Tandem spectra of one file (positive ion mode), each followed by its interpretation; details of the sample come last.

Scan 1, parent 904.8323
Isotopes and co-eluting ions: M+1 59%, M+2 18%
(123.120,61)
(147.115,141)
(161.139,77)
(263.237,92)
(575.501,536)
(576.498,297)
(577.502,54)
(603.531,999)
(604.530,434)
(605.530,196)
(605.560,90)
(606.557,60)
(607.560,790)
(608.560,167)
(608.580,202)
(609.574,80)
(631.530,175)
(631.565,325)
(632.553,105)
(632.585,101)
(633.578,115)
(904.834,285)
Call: Composition C57H110NO6+; not identified further. This scan alone may not settle the call. RT = 567 s Energy setting: 20.

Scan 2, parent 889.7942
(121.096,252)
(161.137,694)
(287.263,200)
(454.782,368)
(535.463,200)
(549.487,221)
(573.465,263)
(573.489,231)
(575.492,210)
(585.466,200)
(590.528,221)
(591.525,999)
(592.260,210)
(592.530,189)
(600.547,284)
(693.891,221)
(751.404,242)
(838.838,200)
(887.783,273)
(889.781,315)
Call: Composition C55H105N2O6+; not identified further. Another ion of the same compound would help confirm this. RT = 511 s Energy setting: 20.

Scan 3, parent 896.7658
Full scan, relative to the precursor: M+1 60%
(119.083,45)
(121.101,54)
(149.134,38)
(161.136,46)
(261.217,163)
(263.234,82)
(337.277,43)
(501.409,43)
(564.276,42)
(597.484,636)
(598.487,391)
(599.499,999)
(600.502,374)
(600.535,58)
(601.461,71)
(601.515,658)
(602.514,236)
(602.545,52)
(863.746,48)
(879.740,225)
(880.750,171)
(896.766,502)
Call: Composition C57H102NO6+; not identified further. This scan alone may not settle the call. RT = 482 s Energy setting: 20.

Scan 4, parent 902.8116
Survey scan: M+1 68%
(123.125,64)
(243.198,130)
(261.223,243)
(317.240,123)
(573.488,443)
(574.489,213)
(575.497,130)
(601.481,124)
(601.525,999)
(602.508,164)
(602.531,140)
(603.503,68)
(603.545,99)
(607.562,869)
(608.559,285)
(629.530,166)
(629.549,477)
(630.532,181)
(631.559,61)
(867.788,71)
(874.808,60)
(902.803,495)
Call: Composition C57H108NO6+; not identified further. This scan alone may not settle the call. RT = 548 s Energy setting: 20.

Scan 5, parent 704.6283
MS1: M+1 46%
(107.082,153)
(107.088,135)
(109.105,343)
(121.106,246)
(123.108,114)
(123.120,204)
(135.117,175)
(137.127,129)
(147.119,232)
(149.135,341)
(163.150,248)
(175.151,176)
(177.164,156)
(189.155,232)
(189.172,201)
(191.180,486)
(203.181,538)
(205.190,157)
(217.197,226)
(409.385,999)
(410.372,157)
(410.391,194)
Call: Composition C48H82NO2+; not identified further. This scan alone may not settle the call. Some main peaks are unassigned, so the spectrum may be mixed. RT = 525 s Energy setting: 20.

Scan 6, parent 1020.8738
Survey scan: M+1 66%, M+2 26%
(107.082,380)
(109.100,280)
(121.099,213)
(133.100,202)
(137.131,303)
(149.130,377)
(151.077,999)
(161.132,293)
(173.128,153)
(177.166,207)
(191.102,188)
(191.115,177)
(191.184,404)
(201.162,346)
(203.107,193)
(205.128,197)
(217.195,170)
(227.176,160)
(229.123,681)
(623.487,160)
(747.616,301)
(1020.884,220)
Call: By mass alone: 161.132 C12H17+. Formula: undetermined. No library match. RT = 585 s Energy setting: 20.

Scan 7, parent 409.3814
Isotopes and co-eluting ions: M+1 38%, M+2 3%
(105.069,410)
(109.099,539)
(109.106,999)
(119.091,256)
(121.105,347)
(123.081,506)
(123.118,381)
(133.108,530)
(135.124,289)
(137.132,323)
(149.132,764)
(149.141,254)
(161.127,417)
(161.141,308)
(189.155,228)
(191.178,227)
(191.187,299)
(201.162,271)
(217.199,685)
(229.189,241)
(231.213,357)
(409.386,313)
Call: Composition C30H49+; not identified further. This scan alone may not settle the call. Some main peaks are unassigned, so the spectrum may be mixed. RT = 525 s Energy setting: 20.

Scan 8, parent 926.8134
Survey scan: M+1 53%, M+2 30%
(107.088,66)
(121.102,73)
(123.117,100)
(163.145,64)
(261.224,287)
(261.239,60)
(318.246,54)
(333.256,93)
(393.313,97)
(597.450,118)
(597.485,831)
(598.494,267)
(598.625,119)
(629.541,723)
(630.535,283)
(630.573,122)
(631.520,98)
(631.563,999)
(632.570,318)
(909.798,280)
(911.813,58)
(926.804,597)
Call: By mass alone: 123.117 C9H15+. Formula: undetermined. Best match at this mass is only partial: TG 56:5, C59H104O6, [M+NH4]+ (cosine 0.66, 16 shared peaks). RT = 531 s Energy setting: 20.

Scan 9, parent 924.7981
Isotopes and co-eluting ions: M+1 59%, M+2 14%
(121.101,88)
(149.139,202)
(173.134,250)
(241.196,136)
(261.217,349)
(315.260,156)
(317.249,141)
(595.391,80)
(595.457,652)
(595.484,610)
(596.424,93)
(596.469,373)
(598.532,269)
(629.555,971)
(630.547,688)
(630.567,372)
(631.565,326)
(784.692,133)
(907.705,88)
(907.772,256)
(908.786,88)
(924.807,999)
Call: Composition C59H106NO6+; not identified further. Estimated probability 0.98. RT = 514 s Energy setting: 20.
Peak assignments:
924.807 = C59H106NO6+ precursor
907.772 = C59H103O6+
784.692 = C51H92O5+•
631.565 = C41H75O4+
630.567 = C37H76NO6+
630.547 = C40H72NO4+
598.532 = C40H70O3+•
596.469 = C38H62NO4+
595.457 = C38H61NO4+•
241.196 = C18H25+

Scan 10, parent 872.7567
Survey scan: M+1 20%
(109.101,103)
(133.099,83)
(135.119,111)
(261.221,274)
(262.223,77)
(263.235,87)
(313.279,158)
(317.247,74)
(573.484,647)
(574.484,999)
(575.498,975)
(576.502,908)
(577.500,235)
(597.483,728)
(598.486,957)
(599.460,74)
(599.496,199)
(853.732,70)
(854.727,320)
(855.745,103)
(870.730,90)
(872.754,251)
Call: Composition C55H100NO6+; not identified further. The selected precursor is its M+2 isotope peak. RT = 479 s Energy setting: 20.

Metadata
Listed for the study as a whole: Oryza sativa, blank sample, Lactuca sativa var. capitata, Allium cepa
Instrument: Waters Xevo G2 Q-Tof
This injection: tissue: leaf, stem; growth med: soil (promix and vermiculite); cultivar: Katsura ooshirouri; organism: Cucumis melo
Title: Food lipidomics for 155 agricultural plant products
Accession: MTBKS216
